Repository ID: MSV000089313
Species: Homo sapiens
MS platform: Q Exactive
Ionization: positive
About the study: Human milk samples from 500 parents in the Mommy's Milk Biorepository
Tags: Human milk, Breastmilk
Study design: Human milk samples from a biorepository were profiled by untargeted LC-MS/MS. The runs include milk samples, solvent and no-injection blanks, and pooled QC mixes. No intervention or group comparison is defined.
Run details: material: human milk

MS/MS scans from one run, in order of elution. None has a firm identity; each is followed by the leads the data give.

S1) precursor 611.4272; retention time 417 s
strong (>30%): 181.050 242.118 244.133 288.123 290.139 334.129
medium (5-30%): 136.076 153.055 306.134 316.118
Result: Small ions: 153.055 C8H9O3+, 136.076 C8H10NO+. Commonly read as 136.076 (tyrosine immonium), though other structures fit.

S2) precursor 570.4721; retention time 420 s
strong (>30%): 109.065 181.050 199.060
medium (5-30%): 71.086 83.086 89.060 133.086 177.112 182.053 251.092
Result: Ion C33H64NO6+, likely [M+NH4]+ of C33H60O6; structure open. This scan alone may not settle the call. Confidence 0.85.
Structure candidates for C33H60O6 [M+NH4]+, most likely first: tris(2-ethylhexyl) cyclohexane-1,2,4-tricarboxylate, CCCCC(CC)COC(=O)C1CCC(C(=O)OCC(CC)CCCC)C(C(=O)OCC(CC)CCCC)C1, p=0.15 | tris(2-ethylhexyl) cyclohexane-1,2,3-tricarboxylate, CCCCC(CC)COC(=O)C1CCCC(C(=O)OCC(CC)CCCC)C1C(=O)OCC(CC)CCCC, p=0.04 | tris(2-ethylhexyl) cyclohexane-1,3,5-tricarboxylate, CCCCC(CC)COC(=O)C1CC(C(=O)OCC(CC)CCCC)CC(C(=O)OCC(CC)CCCC)C1, p=0.04 | tris(6-methylheptyl) cyclohexane-1,2,4-tricarboxylate, CC(C)CCCCCOC(=O)C1CCC(C(=O)OCCCCCC(C)C)C(C(=O)OCCCCCC(C)C)C1, p=0.03 | trioctyl cyclohexane-1,2,4-tricarboxylate, CCCCCCCCOC(=O)C1CCC(C(=O)OCCCCCCCC)C(C(=O)OCCCCCCCC)C1, p=0.03 | something else, p=0.71

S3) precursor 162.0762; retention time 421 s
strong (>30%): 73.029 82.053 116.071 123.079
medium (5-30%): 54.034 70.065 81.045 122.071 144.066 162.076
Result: Neutral losses: CH2O2 to 116.071. Composition C6H12NO4+; not identified further. This scan alone may not settle the call. Confidence 0.98.
